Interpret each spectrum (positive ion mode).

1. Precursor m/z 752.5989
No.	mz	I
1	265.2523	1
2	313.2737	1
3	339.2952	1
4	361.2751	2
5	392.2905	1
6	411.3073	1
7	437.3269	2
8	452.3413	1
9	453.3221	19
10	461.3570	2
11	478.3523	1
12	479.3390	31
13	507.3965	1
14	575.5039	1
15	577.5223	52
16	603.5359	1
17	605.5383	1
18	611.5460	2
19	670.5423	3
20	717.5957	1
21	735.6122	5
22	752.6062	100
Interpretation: Best ion formula, uncertain: C44H82NO8+. RT = 486 s.
Peak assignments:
- m/z 361.2751 C23H37O3+
- m/z 453.3221 C26H45O6+
- m/z 479.3390 C28H47O6+
- m/z 577.5223 C37H69O4+
- m/z 670.5423 C42H72NO5+ (loss of C2H10O3)
- m/z 752.6062 precursor

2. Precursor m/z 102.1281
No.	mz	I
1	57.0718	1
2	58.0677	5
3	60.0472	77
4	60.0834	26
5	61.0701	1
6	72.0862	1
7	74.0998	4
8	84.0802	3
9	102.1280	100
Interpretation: Best ion formula, uncertain: C6H16N+. Some main peaks are unassigned, so the spectrum may be mixed. RT = 505 s

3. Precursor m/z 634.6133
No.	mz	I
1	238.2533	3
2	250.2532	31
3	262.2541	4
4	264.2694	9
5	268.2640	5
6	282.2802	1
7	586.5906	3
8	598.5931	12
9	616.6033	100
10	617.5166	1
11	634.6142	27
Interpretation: C41H80NO3+; most likely C41H79NO3 as [M+H]+. No structure assigned. Class: Sphingolipids. RT = 496 s.
Peak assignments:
- m/z 250.2532 C17H32N+
- m/z 262.2541 C18H32N+
- m/z 264.2694 C18H34N+
- m/z 268.2640 C17H34NO+
- m/z 598.5931 C41H76NO+ (loss of 2 H2O)
- m/z 616.6033 C41H78NO2+ (loss of H2O)
- m/z 634.6142 precursor

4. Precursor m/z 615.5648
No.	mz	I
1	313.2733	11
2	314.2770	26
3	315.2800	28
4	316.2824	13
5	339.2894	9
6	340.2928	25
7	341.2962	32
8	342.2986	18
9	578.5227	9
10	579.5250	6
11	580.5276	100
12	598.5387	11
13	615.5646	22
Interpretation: Losses from the precursor: NH3 to 598.5387, H2O + NH3 to 580.5276. Formula: undetermined. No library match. RT = 478 s

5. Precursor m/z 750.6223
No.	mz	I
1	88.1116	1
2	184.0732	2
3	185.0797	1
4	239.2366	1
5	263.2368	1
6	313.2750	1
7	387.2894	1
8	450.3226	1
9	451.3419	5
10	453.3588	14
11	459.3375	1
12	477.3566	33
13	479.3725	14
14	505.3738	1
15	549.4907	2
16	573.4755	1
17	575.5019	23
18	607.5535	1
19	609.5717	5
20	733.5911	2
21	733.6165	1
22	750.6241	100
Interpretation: Best ion formula, uncertain: C45H84NO7+. RT = 476 s.
Peak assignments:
- m/z 451.3419 C27H47O5+
- m/z 453.3588 C27H49O5+
- m/z 477.3566 C29H49O5+
- m/z 479.3725 C29H51O5+
- m/z 549.4907 C35H65O4+
- m/z 575.5019 C37H67O4+
- m/z 750.6241 precursor

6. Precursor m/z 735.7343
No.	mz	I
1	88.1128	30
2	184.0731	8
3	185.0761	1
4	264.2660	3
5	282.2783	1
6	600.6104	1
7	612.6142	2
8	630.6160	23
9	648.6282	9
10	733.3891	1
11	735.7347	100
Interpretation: Low-mass fragments fit 88.1128 C5H14N+. Ranked ion formulas (unconfirmed): C47H95N2O3+ (score 0.16, explains 47%). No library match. RT = 511 s

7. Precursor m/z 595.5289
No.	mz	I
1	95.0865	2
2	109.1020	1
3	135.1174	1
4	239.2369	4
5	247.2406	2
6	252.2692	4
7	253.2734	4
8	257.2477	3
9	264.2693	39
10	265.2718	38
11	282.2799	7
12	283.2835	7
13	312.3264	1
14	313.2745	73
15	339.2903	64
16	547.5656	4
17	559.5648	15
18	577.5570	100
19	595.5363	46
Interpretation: Composition C37H71O5+; not identified further. Some main peaks are unassigned, so the spectrum may be mixed. RT = 475 s

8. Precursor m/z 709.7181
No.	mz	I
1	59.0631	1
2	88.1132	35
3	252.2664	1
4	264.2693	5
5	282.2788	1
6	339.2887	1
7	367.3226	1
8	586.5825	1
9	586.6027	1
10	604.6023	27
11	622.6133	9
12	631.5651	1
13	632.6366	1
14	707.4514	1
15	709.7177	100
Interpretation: Low-mass fragments fit 88.1132 C5H14N+. Ranked ion formulas (unconfirmed): C45H93N2O3+ (score 0.18, explains 58%). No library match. RT = 509 s

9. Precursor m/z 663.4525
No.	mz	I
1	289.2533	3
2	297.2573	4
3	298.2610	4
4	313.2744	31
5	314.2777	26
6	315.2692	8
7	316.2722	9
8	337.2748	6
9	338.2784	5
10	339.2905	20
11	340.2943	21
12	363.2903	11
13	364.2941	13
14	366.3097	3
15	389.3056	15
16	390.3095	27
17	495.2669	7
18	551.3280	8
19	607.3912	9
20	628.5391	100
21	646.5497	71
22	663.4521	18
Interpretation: C42H64O4P+; most likely C42H63O4P as [M+H]+. No structure assigned. RT = 473 s

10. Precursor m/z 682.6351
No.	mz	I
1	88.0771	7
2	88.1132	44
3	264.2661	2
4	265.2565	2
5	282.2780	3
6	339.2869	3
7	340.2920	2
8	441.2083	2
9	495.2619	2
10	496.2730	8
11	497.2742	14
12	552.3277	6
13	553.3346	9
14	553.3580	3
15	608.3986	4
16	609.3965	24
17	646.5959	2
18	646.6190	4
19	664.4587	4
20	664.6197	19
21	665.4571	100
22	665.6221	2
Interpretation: Composition C42H84NO5+; not identified further. RT = 478 s

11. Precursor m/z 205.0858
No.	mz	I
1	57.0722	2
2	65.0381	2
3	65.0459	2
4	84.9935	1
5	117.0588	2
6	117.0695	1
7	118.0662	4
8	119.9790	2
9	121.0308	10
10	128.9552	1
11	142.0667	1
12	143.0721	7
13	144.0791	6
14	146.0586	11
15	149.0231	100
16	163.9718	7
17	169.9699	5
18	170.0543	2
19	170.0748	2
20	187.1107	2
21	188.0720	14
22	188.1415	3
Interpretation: Tentatively Monobutyl phthalate, CCCCOC(=O)c1ccccc1C(=O)O or a related isomer (C12H14O4, [M+H-H2O]+). RT = 505 s.
Chance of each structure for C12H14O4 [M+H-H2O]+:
- Monobutyl phthalate, CCCCOC(=O)c1ccccc1C(=O)O 0.35
- not listed 0.65
Peak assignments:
- m/z 149.0231 C8H5O3+ (loss of C4H8)

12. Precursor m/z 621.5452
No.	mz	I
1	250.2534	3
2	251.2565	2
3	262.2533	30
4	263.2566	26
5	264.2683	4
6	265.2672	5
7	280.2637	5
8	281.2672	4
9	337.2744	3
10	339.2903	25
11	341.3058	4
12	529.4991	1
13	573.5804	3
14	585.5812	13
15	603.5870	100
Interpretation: Best ion formula, uncertain: C39H73O5+. Some main peaks are unassigned, so the spectrum may be mixed. RT = 485 s

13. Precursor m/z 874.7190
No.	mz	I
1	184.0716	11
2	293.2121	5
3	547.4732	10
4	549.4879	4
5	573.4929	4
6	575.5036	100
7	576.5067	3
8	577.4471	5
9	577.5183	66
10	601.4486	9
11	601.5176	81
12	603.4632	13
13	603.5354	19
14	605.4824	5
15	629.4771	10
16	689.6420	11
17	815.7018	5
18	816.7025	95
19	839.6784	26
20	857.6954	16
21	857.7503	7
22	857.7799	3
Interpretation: Likely the lipid PC 42:0 (C50H100NO8P, [M+H]+). This scan alone may not settle the call. RT = 502 s.
Peak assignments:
- m/z 184.0716 C9H12O4+•
- m/z 293.2121 C18H29O3+
- m/z 549.4879 C35H65O4+
- m/z 577.5183 C37H69O4+
- m/z 689.6420 C45H85O4+
- m/z 857.6954 C50H98O8P+ (loss of NH3)

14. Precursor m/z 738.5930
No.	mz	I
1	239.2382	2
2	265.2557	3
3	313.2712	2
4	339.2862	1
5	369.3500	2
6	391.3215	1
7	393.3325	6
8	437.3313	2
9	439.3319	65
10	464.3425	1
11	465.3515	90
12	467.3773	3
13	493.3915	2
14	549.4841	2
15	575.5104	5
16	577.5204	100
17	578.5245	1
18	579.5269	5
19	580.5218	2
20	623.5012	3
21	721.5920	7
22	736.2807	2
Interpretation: Best ion formula, uncertain: C43H80NO8+. This scan alone may not settle the call. RT = 486 s.
Peak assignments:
- m/z 439.3319 C25H45NO5+•
- m/z 577.5204 C37H69O4+

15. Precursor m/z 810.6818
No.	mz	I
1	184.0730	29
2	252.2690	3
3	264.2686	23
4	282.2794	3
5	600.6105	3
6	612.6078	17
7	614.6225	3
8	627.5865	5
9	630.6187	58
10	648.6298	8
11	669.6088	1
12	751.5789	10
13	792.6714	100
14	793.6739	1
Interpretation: Tentatively the lipid HexCer 42:2;O2 (C48H91NO8, [M+H]+). RT = 474 s.
Peak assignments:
- m/z 184.0730 C9H12O4+•
- m/z 264.2686 C18H34N+
- m/z 612.6078 C42H78NO+
- m/z 630.6187 C42H80NO2+
- m/z 648.6298 C42H82NO3+
- m/z 792.6714 C48H90NO7+ (loss of H2O)

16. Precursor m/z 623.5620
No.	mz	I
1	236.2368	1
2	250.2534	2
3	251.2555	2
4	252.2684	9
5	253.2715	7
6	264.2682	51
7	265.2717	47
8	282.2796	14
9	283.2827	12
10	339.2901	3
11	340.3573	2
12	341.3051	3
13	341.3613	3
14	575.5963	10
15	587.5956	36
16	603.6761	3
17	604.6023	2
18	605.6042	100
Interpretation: Best ion formula, uncertain: C39H75O5+. Some main peaks are unassigned, so the spectrum may be mixed. RT = 508 s

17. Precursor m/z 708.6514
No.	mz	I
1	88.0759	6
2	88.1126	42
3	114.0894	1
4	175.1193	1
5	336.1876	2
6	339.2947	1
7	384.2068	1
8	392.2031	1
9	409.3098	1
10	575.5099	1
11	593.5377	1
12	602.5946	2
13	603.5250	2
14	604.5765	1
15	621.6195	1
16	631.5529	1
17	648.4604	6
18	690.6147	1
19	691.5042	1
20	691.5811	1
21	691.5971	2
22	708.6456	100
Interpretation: Low-mass fragments fit 88.1126 C5H14N+, 88.0759 C4H10NO+. Ranked ion formulas (unconfirmed): C44H86NO5+ (score 0.44, explains 60%). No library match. RT = 483 s

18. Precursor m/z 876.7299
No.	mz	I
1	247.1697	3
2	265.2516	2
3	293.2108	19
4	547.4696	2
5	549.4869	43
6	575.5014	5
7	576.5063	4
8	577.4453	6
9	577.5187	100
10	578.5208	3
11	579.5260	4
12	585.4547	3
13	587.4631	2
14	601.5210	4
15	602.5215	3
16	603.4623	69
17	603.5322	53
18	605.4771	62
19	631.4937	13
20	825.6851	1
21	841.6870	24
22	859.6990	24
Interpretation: Best ion formula, uncertain: C53H98NO8+. RT = 519 s.
Peak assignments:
- m/z 293.2108 C18H29O3+
- m/z 549.4869 C35H65O4+
- m/z 575.5014 C37H67O4+
- m/z 577.4453 C35H61O6+
- m/z 577.5187 C37H69O4+
- m/z 601.5210 C39H69O4+
- m/z 603.4623 C37H63O6+
- m/z 603.5322 C39H71O4+
- m/z 605.4771 C37H65O6+
- m/z 631.4937 C39H67O6+
- m/z 841.6870 C53H93O7+ (loss of H2O + NH3)
- m/z 859.6990 C53H95O8+ (loss of NH3)

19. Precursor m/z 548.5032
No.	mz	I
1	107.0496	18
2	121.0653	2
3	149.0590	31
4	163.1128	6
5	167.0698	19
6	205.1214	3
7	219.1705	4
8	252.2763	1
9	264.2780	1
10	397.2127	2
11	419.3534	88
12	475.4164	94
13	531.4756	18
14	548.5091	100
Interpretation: Losses from the precursor: NH3 to 531.4756. Low-mass fragments fit 163.1128 C11H15O+, 107.0496 C7H7O+. Formula: undetermined. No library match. RT = 493 s

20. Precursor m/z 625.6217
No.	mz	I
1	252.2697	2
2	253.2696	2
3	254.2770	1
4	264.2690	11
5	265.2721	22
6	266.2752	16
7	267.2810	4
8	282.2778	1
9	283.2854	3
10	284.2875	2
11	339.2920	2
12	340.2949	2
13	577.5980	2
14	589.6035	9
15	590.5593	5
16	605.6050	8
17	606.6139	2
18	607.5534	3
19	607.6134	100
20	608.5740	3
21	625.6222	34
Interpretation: Tentatively the lipid Cer 39:1;O2 (C39H77NO3, [M+NH4]+). RT = 508 s.
Peak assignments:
- m/z 264.2690 C18H34N+
- m/z 589.6035 C39H77N2O+ (loss of 2 H2O)
- m/z 607.6134 C39H79N2O2+ (loss of H2O)
- m/z 625.6222 precursor

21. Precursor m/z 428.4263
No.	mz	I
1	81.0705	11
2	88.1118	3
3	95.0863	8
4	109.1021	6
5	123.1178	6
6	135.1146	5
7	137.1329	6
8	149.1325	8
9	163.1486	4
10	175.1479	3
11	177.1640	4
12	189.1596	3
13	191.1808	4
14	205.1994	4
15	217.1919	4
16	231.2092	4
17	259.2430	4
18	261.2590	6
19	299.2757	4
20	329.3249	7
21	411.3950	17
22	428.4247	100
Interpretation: Composition C30H54N+; not identified further. RT = 512 s.
Chance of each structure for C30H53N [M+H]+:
- CC(C)C1CCC2(C)CCC3(C)C(CCC4C5(C)CCC(N)C(C)(C)C5CCC43C)C12 0.13
- CC(C)C1CCC2(N)CCC3(C)C(CCC4C5(C)CCC(C)C(C)(C)C5CCC43C)C12 0.06
- not listed 0.81
Peak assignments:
- m/z 81.0705 C6H9+
- m/z 88.1118 C5H14N+
- m/z 95.0863 C7H11+
- m/z 109.1021 C8H13+
- m/z 123.1178 C9H15+
- m/z 137.1329 C10H17+
- m/z 149.1325 C11H17+
- m/z 163.1486 C12H19+
- m/z 175.1479 C13H19+
- m/z 177.1640 C13H21+
- m/z 231.2092 C17H27+
- m/z 259.2430 C19H31+
- m/z 261.2590 C19H33+
- m/z 428.4247 precursor

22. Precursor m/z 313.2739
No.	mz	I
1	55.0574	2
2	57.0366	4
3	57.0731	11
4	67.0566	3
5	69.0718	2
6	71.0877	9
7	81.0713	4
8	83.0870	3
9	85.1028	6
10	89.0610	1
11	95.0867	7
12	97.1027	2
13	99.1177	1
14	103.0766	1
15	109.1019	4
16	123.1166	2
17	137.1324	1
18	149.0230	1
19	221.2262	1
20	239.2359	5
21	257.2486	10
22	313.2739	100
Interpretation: Composition C19H37O3+; not identified further. This scan alone may not settle the call. RT = 474 s

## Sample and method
Source: Mus musculus
Material: liver
Medium: high fat diet for 10 weeks
Genotype: wild type
Method: QTOF positive mode
Data set: Metabolomics Workbench ST000683 - GNPS - Untargeted Lipidomics for hepatic lipid profile wild type versus knockout
Tags: Metabolomics Workbench, ST000683, MS analysis
